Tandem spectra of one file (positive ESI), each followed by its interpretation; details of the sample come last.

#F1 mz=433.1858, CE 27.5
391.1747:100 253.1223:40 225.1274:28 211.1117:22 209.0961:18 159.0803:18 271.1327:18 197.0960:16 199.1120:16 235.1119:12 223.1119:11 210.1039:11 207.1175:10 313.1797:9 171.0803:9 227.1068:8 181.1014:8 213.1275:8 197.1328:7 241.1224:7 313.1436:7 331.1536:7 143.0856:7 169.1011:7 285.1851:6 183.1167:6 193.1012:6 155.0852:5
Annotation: Likely formula C23H28O8 ([M+H]+, ion C23H29O8+). Confidence 0.87.
Annotated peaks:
- 391.1747: C21H27O7+
- 331.1536: C19H23O5+
- 313.1797: C20H25O3+
- 313.1436: C19H21O4+
- 285.1851: C19H25O2+
- 271.1327: C17H19O3+
- 253.1223: C17H17O2+
- 241.1224: C16H17O2+
- 235.1119: C17H15O+
- 227.1068: C15H15O2+
- 225.1274: C16H17O+
- 223.1119: C16H15O+
- 213.1275: C15H17O+
- 211.1117: C15H15O+
- 210.1039: C15H14O+•
- 209.0961: C15H13O+
- 207.1175: C16H15+
- 199.1120: C14H15O+
- 197.1328: C15H17+
- 197.0960: C14H13O+
- 193.1012: C15H13+
- 183.1167: C14H15+
- 181.1014: C14H13+
- 171.0803: C12H11O+
- 169.1011: C13H13+
- 159.0803: C11H11O+
- 155.0852: C12H11+
- 143.0856: C11H11+

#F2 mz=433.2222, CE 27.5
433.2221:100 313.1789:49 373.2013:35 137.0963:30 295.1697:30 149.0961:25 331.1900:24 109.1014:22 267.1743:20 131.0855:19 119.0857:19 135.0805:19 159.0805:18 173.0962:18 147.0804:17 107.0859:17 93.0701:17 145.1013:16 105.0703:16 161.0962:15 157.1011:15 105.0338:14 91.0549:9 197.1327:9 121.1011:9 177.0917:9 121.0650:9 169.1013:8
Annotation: The ion is C24H33O7+. Confidence 1.00.
Annotated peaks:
- 433.2221: C24H33O7+ precursor
- 373.2013: C22H29O5+
- 331.1900: C20H27O4+
- 295.1697: C20H23O2+
- 267.1743: C19H23O+
- 197.1327: C15H17+
- 177.0917: C11H13O2+
- 173.0962: C12H13O+
- 169.1013: C13H13+
- 161.0962: C11H13O+
- 159.0805: C11H11O+
- 157.1011: C12H13+
- 149.0961: C10H13O+
- 147.0804: C10H11O+
- 145.1013: C11H13+
- 137.0963: C9H13O+
- 135.0805: C9H11O+
- 131.0855: C10H11+
- 121.1011: C9H13+
- 121.0650: C8H9O+
- 119.0857: C9H11+
- 109.1014: C8H13+
- 107.0859: C8H11+
- 105.0703: C8H9+
- 105.0338: C7H5O+
- 93.0701: C7H9+
- 91.0549: C7H7+

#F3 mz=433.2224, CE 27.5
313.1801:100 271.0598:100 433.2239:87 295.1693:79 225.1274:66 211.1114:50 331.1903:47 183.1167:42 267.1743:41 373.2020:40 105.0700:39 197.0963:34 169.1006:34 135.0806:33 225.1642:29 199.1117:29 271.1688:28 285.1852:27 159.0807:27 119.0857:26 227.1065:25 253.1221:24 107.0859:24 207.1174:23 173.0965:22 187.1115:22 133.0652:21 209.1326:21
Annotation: Ion formula probably C24H33O7+. Confidence 0.84.
Annotated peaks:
- 433.2239: C24H33O7+ precursor
- 373.2020: C22H29O5+
- 331.1903: C20H27O4+
- 313.1801: C20H25O3+
- 295.1693: C20H23O2+
- 285.1852: C19H25O2+
- 271.1688: C18H23O2+
- 267.1743: C19H23O+
- 253.1221: C17H17O2+
- 227.1065: C15H15O2+
- 225.1642: C17H21+
- 225.1274: C16H17O+
- 211.1114: C15H15O+
- 209.1326: C16H17+
- 207.1174: C16H15+
- 199.1117: C14H15O+
- 197.0963: C14H13O+
- 187.1115: C13H15O+
- 183.1167: C14H15+
- 173.0965: C12H13O+
- 169.1006: C13H13+
- 159.0807: C11H11O+
- 135.0806: C9H11O+
- 133.0652: C9H9O+
- 119.0857: C9H11+
- 107.0859: C8H11+
- 105.0700: C8H9+

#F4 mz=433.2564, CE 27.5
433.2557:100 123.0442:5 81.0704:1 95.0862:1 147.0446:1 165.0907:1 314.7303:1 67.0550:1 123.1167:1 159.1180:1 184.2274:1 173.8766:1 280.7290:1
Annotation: Small ions: 123.1167 C9H15+, 123.0442 C7H7O2+, 81.0704 C6H9+. No confident formula. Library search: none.

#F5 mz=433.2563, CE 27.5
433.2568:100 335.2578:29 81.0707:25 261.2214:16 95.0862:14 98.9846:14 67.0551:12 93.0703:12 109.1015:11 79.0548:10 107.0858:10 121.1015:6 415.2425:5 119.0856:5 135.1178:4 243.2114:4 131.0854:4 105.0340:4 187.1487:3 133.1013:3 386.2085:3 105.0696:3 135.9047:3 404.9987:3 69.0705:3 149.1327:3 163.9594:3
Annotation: Small ions: 149.1327 C11H17+, 133.1013 C10H13+, 131.0854 C10H11+, 121.1015 C9H13+, 119.0856 C9H11+, 109.1015 C8H13+, 107.0858 C8H11+, 105.0696 C8H9+, 93.0703 C7H9+. No confident formula. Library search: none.

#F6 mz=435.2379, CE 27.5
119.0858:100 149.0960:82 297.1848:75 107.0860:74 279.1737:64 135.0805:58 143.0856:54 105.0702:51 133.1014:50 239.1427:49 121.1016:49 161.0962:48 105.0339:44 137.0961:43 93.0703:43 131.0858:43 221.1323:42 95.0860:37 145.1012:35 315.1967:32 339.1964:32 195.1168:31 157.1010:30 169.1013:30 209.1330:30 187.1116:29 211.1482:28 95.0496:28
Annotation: Likely formula C24H34O7 ([M+H]+, ion C24H35O7+). Class: Prenol lipids. Confidence 0.84.
Annotated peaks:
- 339.1964: C22H27O3+
- 297.1848: C20H25O2+
- 239.1427: C17H19O+
- 221.1323: C17H17+
- 211.1482: C16H19+
- 209.1330: C16H17+
- 195.1168: C15H15+
- 187.1116: C13H15O+
- 169.1013: C13H13+
- 161.0962: C11H13O+
- 157.1010: C12H13+
- 149.0960: C10H13O+
- 145.1012: C11H13+
- 143.0856: C11H11+
- 137.0961: C9H13O+
- 135.0805: C9H11O+
- 133.1014: C10H13+
- 131.0858: C10H11+
- 121.1016: C9H13+
- 119.0858: C9H11+
- 107.0860: C8H11+
- 105.0702: C8H9+
- 105.0339: C7H5O+
- 95.0860: C7H11+
- 95.0496: C6H7O+
- 93.0703: C7H9+

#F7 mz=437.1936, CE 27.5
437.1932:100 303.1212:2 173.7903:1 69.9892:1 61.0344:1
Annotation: Likely formula C24H30O6 ([M+Na]+, ion C24H30NaO6+).

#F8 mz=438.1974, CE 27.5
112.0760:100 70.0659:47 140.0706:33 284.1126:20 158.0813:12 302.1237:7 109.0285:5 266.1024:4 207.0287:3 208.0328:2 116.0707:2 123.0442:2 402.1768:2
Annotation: Likely formula C18H31NO11 ([M+H]+, ion C18H32NO11+). Confidence 0.83.
Annotated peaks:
- 302.1237: C13H20NO7+
- 158.0813: C7H12NO3+
- 140.0706: C7H10NO2+
- 112.0760: C6H10NO+
- 109.0285: C6H5O2+
- 70.0659: C4H8N+

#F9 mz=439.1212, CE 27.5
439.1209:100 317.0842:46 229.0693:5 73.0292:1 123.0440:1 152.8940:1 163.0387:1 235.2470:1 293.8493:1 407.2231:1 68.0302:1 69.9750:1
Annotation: [M+Na]+ of C18H24O11; a weak lead is O=C(OC1OC(COC2OCC(O)C(O)C2O)C(O)C(O)C1O)c1ccccc1 or something close to it. Class: Organooxygen compounds. Confidence 0.51.
Annotated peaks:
- 439.1209: C18H24NaO11+ precursor
- 317.0842: C11H18NaO9+
- 229.0693: C8H14NaO6+
Structure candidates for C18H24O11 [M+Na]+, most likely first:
- 31% O=C(OC1OC(COC2OCC(O)C(O)C2O)C(O)C(O)C1O)c1ccccc1
- 5% Paeonicluside, O=Cc1ccccc1OC1OC(COC2OCC(O)C(O)C2O)C(O)C(O)C1O
- 4% O=C(OC1OC(COC2OCC(O)(CO)C2O)C(O)C(O)C1O)c1ccccc1 (in silico)
- 60% other

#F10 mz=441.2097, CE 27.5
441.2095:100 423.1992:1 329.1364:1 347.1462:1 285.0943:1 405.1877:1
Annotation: Likely formula C20H34O9 ([M+Na]+, ion C20H34NaO9+). Confidence 0.78.
Annotated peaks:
- 441.2095: C20H34NaO9+ precursor
- 423.1992: C20H32NaO8+
- 285.0943: C11H18NaO7+

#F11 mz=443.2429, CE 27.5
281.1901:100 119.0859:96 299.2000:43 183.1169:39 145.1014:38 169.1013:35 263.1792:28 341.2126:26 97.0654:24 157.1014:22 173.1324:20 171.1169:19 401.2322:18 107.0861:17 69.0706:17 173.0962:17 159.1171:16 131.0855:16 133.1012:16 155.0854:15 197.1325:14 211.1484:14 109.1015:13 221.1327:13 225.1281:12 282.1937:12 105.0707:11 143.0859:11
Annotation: Likely formula C26H38O8 ([M+H-2H2O]+, ion C26H35O6+). Confidence 0.83.
Annotated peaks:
- 401.2322: C24H33O5+
- 299.2000: C20H27O2+
- 281.1901: C20H25O+
- 263.1792: C20H23+
- 225.1281: C16H17O+
- 221.1327: C17H17+
- 211.1484: C16H19+
- 197.1325: C15H17+
- 183.1169: C14H15+
- 173.1324: C13H17+
- 173.0962: C12H13O+
- 171.1169: C13H15+
- 169.1013: C13H13+
- 159.1171: C12H15+
- 157.1014: C12H13+
- 155.0854: C12H11+
- 145.1014: C11H13+
- 143.0859: C11H11+
- 133.1012: C10H13+
- 131.0855: C10H11+
- 119.0859: C9H11+
- 109.1015: C8H13+
- 107.0861: C8H11+
- 105.0707: C8H9+
- 97.0654: C6H9O+
- 69.0706: C5H9+

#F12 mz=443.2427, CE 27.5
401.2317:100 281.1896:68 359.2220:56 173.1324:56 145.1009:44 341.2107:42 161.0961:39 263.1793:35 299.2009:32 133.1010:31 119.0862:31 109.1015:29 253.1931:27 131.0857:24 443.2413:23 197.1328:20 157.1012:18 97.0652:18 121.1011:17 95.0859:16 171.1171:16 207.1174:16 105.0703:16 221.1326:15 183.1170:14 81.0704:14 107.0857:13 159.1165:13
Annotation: Likely formula C26H38O8 ([M+H-2H2O]+, ion C26H35O6+). Confidence 0.80.
Annotated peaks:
- 443.2413: C26H35O6+ precursor
- 401.2317: C24H33O5+
- 359.2220: C22H31O4+
- 341.2107: C22H29O3+
- 299.2009: C20H27O2+
- 281.1896: C20H25O+
- 263.1793: C20H23+
- 221.1326: C17H17+
- 207.1174: C16H15+
- 197.1328: C15H17+
- 183.1170: C14H15+
- 173.1324: C13H17+
- 171.1171: C13H15+
- 161.0961: C11H13O+
- 159.1165: C12H15+
- 157.1012: C12H13+
- 145.1009: C11H13+
- 133.1010: C10H13+
- 131.0857: C10H11+
- 121.1011: C9H13+
- 119.0862: C9H11+
- 109.1015: C8H13+
- 107.0857: C8H11+
- 105.0703: C8H9+
- 97.0652: C6H9O+
- 95.0859: C7H11+
- 81.0704: C6H9+

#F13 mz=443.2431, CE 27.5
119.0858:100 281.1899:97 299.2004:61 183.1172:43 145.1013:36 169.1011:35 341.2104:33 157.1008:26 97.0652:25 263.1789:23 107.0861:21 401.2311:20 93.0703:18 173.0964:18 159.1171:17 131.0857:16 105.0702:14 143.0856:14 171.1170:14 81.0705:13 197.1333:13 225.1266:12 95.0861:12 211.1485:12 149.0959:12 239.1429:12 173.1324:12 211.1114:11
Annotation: Likely formula C26H38O8 ([M+H-2H2O]+, ion C26H35O6+). Confidence 0.83.
Annotated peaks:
- 299.2004: C20H27O2+
- 281.1899: C20H25O+
- 263.1789: C20H23+
- 239.1429: C17H19O+
- 225.1266: C16H17O+
- 211.1485: C16H19+
- 211.1114: C15H15O+
- 197.1333: C15H17+
- 183.1172: C14H15+
- 173.1324: C13H17+
- 173.0964: C12H13O+
- 171.1170: C13H15+
- 169.1011: C13H13+
- 159.1171: C12H15+
- 157.1008: C12H13+
- 149.0959: C10H13O+
- 145.1013: C11H13+
- 143.0856: C11H11+
- 131.0857: C10H11+
- 119.0858: C9H11+
- 107.0861: C8H11+
- 105.0702: C8H9+
- 97.0652: C6H9O+
- 95.0861: C7H11+
- 93.0703: C7H9+
- 81.0705: C6H9+

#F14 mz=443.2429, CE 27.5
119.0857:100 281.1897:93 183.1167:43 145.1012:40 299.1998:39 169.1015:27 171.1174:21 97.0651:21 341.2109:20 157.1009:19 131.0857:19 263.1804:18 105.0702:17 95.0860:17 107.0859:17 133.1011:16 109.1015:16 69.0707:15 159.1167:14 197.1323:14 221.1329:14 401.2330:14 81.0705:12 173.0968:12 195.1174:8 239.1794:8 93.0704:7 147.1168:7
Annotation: Likely formula C26H38O8 ([M+H-2H2O]+, ion C26H35O6+). Confidence 0.83.
Annotated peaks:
- 401.2330: C24H33O5+
- 341.2109: C22H29O3+
- 281.1897: C20H25O+
- 263.1804: C20H23+
- 239.1794: C18H23+
- 221.1329: C17H17+
- 197.1323: C15H17+
- 195.1174: C15H15+
- 183.1167: C14H15+
- 173.0968: C12H13O+
- 171.1174: C13H15+
- 169.1015: C13H13+
- 159.1167: C12H15+
- 157.1009: C12H13+
- 147.1168: C11H15+
- 145.1012: C11H13+
- 133.1011: C10H13+
- 131.0857: C10H11+
- 119.0857: C9H11+
- 109.1015: C8H13+
- 107.0859: C8H11+
- 105.0702: C8H9+
- 97.0651: C6H9O+
- 95.0860: C7H11+
- 93.0704: C7H9+
- 81.0705: C6H9+
- 69.0707: C5H9+

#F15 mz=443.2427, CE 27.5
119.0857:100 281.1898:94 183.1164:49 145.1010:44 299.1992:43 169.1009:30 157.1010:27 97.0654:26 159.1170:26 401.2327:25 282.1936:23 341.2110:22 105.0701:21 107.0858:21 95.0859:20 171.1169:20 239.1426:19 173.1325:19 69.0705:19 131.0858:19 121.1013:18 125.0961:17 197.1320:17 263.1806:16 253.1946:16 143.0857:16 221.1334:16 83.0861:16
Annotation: Likely formula C26H38O8 ([M+H-2H2O]+, ion C26H35O6+). Confidence 0.83.
Annotated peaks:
- 401.2327: C24H33O5+
- 341.2110: C22H29O3+
- 281.1898: C20H25O+
- 263.1806: C20H23+
- 253.1946: C19H25+
- 239.1426: C17H19O+
- 221.1334: C17H17+
- 197.1320: C15H17+
- 183.1164: C14H15+
- 173.1325: C13H17+
- 171.1169: C13H15+
- 169.1009: C13H13+
- 159.1170: C12H15+
- 157.1010: C12H13+
- 145.1010: C11H13+
- 143.0857: C11H11+
- 131.0858: C10H11+
- 125.0961: C8H13O+
- 121.1013: C9H13+
- 119.0857: C9H11+
- 107.0858: C8H11+
- 105.0701: C8H9+
- 97.0654: C6H9O+
- 95.0859: C7H11+
- 83.0861: C6H11+
- 69.0705: C5H9+

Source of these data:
Source given for the study: Taxus wallichiana var. chinensis
Acquired on: Q Exactive
Study: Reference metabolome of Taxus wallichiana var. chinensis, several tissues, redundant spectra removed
